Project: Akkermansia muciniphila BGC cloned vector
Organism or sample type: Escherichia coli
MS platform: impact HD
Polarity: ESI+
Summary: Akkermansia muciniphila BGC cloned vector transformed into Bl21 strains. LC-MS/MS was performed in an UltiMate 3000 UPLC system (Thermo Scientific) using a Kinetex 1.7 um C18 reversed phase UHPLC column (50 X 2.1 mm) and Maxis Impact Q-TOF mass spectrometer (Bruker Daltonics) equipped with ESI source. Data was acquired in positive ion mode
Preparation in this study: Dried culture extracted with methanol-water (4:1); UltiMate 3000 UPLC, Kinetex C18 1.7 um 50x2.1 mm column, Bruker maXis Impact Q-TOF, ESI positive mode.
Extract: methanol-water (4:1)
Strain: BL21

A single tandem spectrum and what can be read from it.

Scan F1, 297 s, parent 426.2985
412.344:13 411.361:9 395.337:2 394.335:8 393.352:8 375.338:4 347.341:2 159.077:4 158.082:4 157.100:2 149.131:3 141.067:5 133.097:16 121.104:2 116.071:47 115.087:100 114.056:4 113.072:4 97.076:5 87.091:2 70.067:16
By mass alone: 141.067 C6H9N2O2+, 116.071 C5H10NO2+, 115.087 C5H11N2O+, 97.076 C5H9N2+.
